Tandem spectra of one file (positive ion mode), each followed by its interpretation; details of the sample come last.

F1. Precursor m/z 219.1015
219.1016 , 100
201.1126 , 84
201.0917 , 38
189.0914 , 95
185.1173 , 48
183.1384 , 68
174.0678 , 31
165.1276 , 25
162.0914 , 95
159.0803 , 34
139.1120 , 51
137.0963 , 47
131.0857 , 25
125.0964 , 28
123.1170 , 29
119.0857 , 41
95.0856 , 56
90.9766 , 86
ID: The ion is C13H15O3+. It comes off at 2.9 min.

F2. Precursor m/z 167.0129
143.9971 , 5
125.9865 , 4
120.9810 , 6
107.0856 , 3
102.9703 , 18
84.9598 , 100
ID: Reads as inorganic or metal-containing ion. (p = 0.80). It comes off at 2.8 min.

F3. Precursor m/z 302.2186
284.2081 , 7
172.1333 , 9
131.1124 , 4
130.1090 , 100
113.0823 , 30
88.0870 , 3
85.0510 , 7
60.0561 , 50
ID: Candidate ion formulas, none certain: C13H28N5O3+ 0.88. Top candidate: [M+H]+ of C13H27N5O3. If C13H28N5O3+: fragment formulas: 284.2081 C13H26N5O2+, 172.1333 C9H18NO2+, 113.0823 C4H9N4+. It comes off at 2.7 min.

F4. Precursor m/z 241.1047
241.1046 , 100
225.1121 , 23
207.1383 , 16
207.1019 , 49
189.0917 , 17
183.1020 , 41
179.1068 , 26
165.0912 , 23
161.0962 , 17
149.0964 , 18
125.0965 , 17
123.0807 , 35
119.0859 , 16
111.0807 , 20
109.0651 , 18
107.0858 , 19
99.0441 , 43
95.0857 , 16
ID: Ion C10H18NaO5+, likely [M+Na]+ of C10H18O5; structure open. This ion alone may not settle the call. (p = 0.90). It comes off at 2.8 min.
Peak formulas, by exact mass: m/z 95.0857 C7H11+ | m/z 99.0441 C5H7O2+ | m/z 107.0858 C8H11+ | m/z 109.0651 C7H9O+ | m/z 111.0807 C7H11O+ | m/z 119.0859 C9H11+ | m/z 123.0807 C8H11O+ | m/z 125.0965 C8H13O+ | m/z 149.0964 C10H13O+ | m/z 165.0912 C10H13O2+ | m/z 183.1020 C10H15O3+ | m/z 241.1046 C10H18NaO5+ precursor

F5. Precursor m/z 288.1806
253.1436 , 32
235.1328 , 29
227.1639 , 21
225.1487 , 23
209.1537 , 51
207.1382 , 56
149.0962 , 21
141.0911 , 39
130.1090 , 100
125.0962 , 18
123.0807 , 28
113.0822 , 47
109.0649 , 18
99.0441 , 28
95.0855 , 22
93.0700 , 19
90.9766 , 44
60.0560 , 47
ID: Ion formula probably C14H26NO5+. A better scan would help confirm this. (p = 0.86). It comes off at 2.8 min.
Peak formulas, by exact mass: m/z 93.0700 C7H9+ | m/z 95.0855 C7H11+ | m/z 99.0441 C5H7O2+ | m/z 109.0649 C7H9O+ | m/z 123.0807 C8H11O+ | m/z 125.0962 C8H13O+ | m/z 141.0911 C8H13O2+ | m/z 149.0962 C10H13O+ | m/z 207.1382 C13H19O2+ | m/z 209.1537 C13H21O2+ | m/z 225.1487 C13H21O3+ | m/z 227.1639 C13H23O3+ | m/z 235.1328 C14H19O3+ | m/z 253.1436 C14H21O4+

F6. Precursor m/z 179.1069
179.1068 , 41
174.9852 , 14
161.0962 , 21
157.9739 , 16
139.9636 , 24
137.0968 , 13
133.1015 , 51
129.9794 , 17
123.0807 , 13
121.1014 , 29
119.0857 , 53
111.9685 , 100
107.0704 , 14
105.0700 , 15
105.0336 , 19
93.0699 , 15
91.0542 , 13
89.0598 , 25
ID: Ion C11H15O2+, likely [M+H]+ of C11H14O2; structure open. (p = 0.85). It comes off at 2.7 min.
Peak formulas, by exact mass: m/z 91.0542 C7H7+ | m/z 93.0699 C7H9+ | m/z 105.0336 C7H5O+ | m/z 105.0700 C8H9+ | m/z 119.0857 C9H11+ | m/z 121.1014 C9H13+ | m/z 123.0807 C8H11O+ | m/z 133.1015 C10H13+ | m/z 137.0968 C9H13O+ | m/z 161.0962 C11H13O+ | m/z 179.1068 C11H15O2+ precursor

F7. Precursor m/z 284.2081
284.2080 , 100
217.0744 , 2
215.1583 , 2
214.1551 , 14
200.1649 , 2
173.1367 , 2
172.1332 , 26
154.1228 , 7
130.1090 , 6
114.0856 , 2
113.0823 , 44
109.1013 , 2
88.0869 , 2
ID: Candidate ion formulas, none certain: C13H26N5O2+ 0.32. By mass alone: 113.0823 C4H9N4+, 88.0869 C3H10N3+. It comes off at 2.7 min.

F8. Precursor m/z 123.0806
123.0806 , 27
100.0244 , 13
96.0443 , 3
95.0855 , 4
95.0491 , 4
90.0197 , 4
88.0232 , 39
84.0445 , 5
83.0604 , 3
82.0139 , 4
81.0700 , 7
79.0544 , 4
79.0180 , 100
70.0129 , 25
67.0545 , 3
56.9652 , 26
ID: Ion C8H11O+, likely [M+H]+ of C8H10O; structure open. It comes off at 2.9 min.

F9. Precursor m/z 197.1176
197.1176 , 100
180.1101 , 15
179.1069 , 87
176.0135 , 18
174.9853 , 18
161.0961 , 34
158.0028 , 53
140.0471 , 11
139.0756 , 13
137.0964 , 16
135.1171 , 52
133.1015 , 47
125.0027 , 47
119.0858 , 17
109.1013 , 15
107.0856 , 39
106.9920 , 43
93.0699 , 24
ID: Likely Loliolide, CC1(C)CC(O)CC2(C)OC(=O)C=C12 (C11H16O3, [M+H]+). (p = 0.71). It comes off at 2.9 min.
Peak formulas, by exact mass: m/z 93.0699 C7H9+ | m/z 107.0856 C8H11+ | m/z 109.1013 C8H13+ | m/z 119.0858 C9H11+ | m/z 133.1015 C10H13+ | m/z 135.1171 C10H15+ | m/z 137.0964 C9H13O+ | m/z 139.0756 C8H11O2+ | m/z 140.0471 C7H8O3+• | m/z 161.0961 C11H13O+ | m/z 179.1069 C11H15O2+ | m/z 197.1176 C11H17O3+ precursor
Structure candidates for C11H16O3 [M+H]+, most likely first: Loliolide, CC1(C)CC(O)CC2(C)OC(=O)C=C12: 0.71 | 8-hydroxy-5,5-dimethyl-4-oxatricyclo[5.2.1.02,6]decan-3-one, CC1(C)OC(=O)C2C3CC(O)C(C3)C21: 0.04 | not listed: 0.25

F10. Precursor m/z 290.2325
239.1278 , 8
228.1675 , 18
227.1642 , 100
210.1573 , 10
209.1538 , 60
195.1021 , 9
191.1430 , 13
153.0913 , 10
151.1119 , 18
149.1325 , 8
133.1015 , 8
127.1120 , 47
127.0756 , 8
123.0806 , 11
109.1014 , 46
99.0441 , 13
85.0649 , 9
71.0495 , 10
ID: Ion C15H32NO4+, likely [M+NH4]+ of C15H28O4; structure open. (p = 0.84). It comes off at 2.8 min.
Peak formulas, by exact mass: m/z 71.0495 C4H7O+ | m/z 85.0649 C5H9O+ | m/z 99.0441 C5H7O2+ | m/z 109.1014 C8H13+ | m/z 123.0806 C8H11O+ | m/z 127.0756 C7H11O2+ | m/z 127.1120 C8H15O+ | m/z 133.1015 C10H13+ | m/z 149.1325 C11H17+ | m/z 151.1119 C10H15O+ | m/z 153.0913 C9H13O2+ | m/z 191.1430 C13H19O+ | m/z 209.1538 C13H21O2+ | m/z 227.1642 C13H23O3+

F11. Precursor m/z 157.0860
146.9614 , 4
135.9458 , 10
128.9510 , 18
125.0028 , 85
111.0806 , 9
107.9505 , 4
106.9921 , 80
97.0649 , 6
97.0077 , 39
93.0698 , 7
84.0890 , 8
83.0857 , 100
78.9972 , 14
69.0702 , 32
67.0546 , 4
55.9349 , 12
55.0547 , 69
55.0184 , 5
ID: Ion C8H13O3+, likely [M+H]+ of C8H12O3; structure open. Some main peaks are unassigned, so the spectrum may be mixed. It comes off at 2.7 min.

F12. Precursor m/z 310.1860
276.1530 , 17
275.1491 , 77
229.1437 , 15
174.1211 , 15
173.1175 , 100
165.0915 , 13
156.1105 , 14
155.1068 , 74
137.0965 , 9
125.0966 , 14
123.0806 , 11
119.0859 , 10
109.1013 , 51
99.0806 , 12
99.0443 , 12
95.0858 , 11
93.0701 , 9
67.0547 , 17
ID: A weak lead: MG 10:1;O3, C13H24O7, [M+NH4]+. (p = 0.50). It comes off at 2.7 min.
Peak formulas, by exact mass: m/z 67.0547 C5H7+ | m/z 93.0701 C7H9+ | m/z 95.0858 C7H11+ | m/z 99.0443 C5H7O2+ | m/z 99.0806 C6H11O+ | m/z 109.1013 C8H13+ | m/z 119.0859 C9H11+ | m/z 123.0806 C8H11O+ | m/z 125.0966 C8H13O+ | m/z 137.0965 C9H13O+ | m/z 155.1068 C9H15O2+ | m/z 165.0915 C10H13O2+ | m/z 173.1175 C9H17O3+ | m/z 229.1437 C12H21O4+ | m/z 275.1491 C13H23O6+

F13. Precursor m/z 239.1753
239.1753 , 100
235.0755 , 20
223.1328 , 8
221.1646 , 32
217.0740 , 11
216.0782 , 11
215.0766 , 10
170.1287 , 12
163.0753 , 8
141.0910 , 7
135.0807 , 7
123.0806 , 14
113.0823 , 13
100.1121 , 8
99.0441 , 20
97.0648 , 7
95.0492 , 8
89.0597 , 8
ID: Ion formula probably C13H23N2O2+. (p = 0.66). It comes off at 2.6 min.
Peak formulas, by exact mass: m/z 95.0492 C6H7O+ | m/z 97.0648 C6H9O+ | m/z 99.0441 C5H7O2+ | m/z 100.1121 C6H14N+ | m/z 123.0806 C8H11O+ | m/z 135.0807 C9H11O+ | m/z 141.0910 C8H13O2+ | m/z 221.1646 C13H21N2O+ | m/z 239.1753 C13H23N2O2+ precursor

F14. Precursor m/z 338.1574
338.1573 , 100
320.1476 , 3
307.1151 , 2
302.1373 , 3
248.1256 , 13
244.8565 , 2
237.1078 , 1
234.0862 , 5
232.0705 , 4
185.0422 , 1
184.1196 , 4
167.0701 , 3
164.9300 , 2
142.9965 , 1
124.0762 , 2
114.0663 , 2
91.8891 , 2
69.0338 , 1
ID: Ion C15H25NNaO6+, likely [M+Na]+ of C15H25NO6; structure open. A better scan would help confirm this. (p = 0.92). It comes off at 2.7 min.
Peak formulas, by exact mass: m/z 69.0338 C4H5O+ | m/z 124.0762 C7H10NO+ | m/z 167.0701 C9H11O3+ | m/z 185.0422 C6H10NaO5+ | m/z 234.0862 C11H15NaO4+• | m/z 248.1256 C12H19NNaO3+ | m/z 307.1151 C14H20NaO6+ | m/z 320.1476 C15H23NNaO5+ | m/z 338.1573 C15H25NNaO6+ precursor

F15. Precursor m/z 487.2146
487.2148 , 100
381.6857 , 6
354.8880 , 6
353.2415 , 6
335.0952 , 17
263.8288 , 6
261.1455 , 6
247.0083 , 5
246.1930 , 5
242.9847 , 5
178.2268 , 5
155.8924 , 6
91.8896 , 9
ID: Ion formula probably C21H36NaO11+. It comes off at 2.8 min.

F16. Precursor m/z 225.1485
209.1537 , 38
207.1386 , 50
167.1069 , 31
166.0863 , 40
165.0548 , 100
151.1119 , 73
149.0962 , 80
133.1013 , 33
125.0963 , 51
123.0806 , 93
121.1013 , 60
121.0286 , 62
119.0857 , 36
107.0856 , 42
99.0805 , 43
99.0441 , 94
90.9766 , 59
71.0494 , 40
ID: Ion C13H21O3+, likely [M+H]+ of C13H20O3; structure open. (p = 0.82). It comes off at 2.8 min.
Peak formulas, by exact mass: m/z 71.0494 C4H7O+ | m/z 99.0441 C5H7O2+ | m/z 99.0805 C6H11O+ | m/z 107.0856 C8H11+ | m/z 119.0857 C9H11+ | m/z 121.0286 C7H5O2+ | m/z 121.1013 C9H13+ | m/z 123.0806 C8H11O+ | m/z 125.0963 C8H13O+ | m/z 133.1013 C10H13+ | m/z 149.0962 C10H13O+ | m/z 151.1119 C10H15O+ | m/z 167.1069 C10H15O2+ | m/z 207.1386 C13H19O2+

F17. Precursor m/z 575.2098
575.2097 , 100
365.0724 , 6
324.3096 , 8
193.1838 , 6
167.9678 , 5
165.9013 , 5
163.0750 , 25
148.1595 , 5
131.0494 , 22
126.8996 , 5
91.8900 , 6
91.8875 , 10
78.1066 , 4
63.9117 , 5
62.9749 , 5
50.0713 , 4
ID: Ion formula probably C27H36NaO12+. It comes off at 2.8 min.

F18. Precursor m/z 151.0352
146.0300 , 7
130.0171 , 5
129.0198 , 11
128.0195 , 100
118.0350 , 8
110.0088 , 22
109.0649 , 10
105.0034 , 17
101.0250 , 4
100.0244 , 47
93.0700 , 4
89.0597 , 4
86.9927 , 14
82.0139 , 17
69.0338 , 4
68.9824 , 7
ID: Reads as magnesium adduct ion (MgC5H7N2O2+). (p = 0.79). It comes off at 2.9 min.

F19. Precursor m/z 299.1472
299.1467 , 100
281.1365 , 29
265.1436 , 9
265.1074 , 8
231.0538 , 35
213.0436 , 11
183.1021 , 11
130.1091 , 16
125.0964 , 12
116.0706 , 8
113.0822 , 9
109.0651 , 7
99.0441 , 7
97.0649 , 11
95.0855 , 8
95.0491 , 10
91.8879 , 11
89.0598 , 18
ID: Mass differences fit H2O to 281.1365. By mass alone: 125.0964 C8H13O+, 116.0706 C5H10NO2+, 113.0822 C4H9N4+, 109.0651 C7H9O+, 99.0441 C5H7O2+, 97.0649 C6H9O+, 95.0855 C7H11+, 95.0491 C6H7O+, 89.0598 C4H9O2+. It comes off at 2.6 min.

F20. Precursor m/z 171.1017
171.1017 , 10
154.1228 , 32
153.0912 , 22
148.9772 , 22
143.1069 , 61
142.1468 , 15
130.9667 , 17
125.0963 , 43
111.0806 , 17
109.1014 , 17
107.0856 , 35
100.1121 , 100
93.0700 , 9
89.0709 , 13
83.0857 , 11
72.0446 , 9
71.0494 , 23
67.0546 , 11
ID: Ion C9H15O3+, likely [M+H]+ of C9H14O3; structure open. (p = 0.93). It comes off at 2.6 min.
Peak formulas, by exact mass: m/z 67.0546 C5H7+ | m/z 71.0494 C4H7O+ | m/z 83.0857 C6H11+ | m/z 93.0700 C7H9+ | m/z 107.0856 C8H11+ | m/z 109.1014 C8H13+ | m/z 111.0806 C7H11O+ | m/z 125.0963 C8H13O+ | m/z 143.1069 C8H15O2+ | m/z 153.0912 C9H13O2+ | m/z 171.1017 C9H15O3+ precursor

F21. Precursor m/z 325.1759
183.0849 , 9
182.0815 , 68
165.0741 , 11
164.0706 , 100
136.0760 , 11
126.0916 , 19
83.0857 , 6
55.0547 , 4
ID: Ion C16H25N2O5+, likely [M+H]+ of C16H24N2O5; structure open. A better scan would help confirm this. (p = 0.70). It comes off at 2.7 min.
Peak formulas, by exact mass: m/z 83.0857 C6H11+ | m/z 126.0916 C7H12NO+ | m/z 136.0760 C8H10NO+ | m/z 164.0706 C9H10NO2+ | m/z 182.0815 C9H12NO3+

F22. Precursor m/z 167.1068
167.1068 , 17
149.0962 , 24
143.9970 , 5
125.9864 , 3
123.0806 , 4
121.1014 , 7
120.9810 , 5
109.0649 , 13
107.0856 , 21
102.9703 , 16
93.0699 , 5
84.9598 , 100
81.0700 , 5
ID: Ion C10H15O2+, likely [M+H]+ of C10H14O2; structure open. Some main peaks are unassigned, so the spectrum may be mixed. It comes off at 2.6 min.

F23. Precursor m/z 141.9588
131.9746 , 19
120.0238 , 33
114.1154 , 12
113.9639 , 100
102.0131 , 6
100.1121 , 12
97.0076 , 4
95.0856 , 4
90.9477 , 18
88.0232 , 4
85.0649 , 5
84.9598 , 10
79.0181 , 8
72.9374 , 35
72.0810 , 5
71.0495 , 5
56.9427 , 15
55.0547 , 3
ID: Reads as inorganic or metal-containing ion. (p = 0.80). It comes off at 2.8 min.

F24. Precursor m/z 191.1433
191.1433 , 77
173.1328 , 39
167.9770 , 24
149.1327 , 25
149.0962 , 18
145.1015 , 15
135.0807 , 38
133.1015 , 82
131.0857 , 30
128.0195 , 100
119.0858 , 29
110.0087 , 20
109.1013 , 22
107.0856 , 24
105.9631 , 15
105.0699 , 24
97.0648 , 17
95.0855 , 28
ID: The ion is C13H19O+. (p = 1.00). It comes off at 2.9 min.
Peak formulas, by exact mass: m/z 95.0855 C7H11+ | m/z 97.0648 C6H9O+ | m/z 105.0699 C8H9+ | m/z 107.0856 C8H11+ | m/z 109.1013 C8H13+ | m/z 119.0858 C9H11+ | m/z 131.0857 C10H11+ | m/z 133.1015 C10H13+ | m/z 135.0807 C9H11O+ | m/z 145.1015 C11H13+ | m/z 149.0962 C10H13O+ | m/z 149.1327 C11H17+ | m/z 173.1328 C13H17+ | m/z 191.1433 C13H19O+ precursor

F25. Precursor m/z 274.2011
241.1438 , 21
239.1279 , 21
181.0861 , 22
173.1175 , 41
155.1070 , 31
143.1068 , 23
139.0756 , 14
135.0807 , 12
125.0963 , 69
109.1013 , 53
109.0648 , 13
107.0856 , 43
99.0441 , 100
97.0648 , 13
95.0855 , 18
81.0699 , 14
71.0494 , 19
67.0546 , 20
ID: Ion C14H28NO4+, likely [M+NH4]+ of C14H24O4; structure open. (p = 0.80). It comes off at 2.7 min.
Peak formulas, by exact mass: m/z 67.0546 C5H7+ | m/z 71.0494 C4H7O+ | m/z 81.0699 C6H9+ | m/z 95.0855 C7H11+ | m/z 97.0648 C6H9O+ | m/z 99.0441 C5H7O2+ | m/z 107.0856 C8H11+ | m/z 109.0648 C7H9O+ | m/z 109.1013 C8H13+ | m/z 125.0963 C8H13O+ | m/z 135.0807 C9H11O+ | m/z 139.0756 C8H11O2+ | m/z 143.1068 C8H15O2+ | m/z 155.1070 C9H15O2+ | m/z 173.1175 C9H17O3+

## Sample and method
Source: Homo sapiens
Mass spectrometer: Q Exactive
Method: positive mode, Q Exactive
Material: stool
Clinical group: schizophrenia
Title: Schizophrenia and aging study
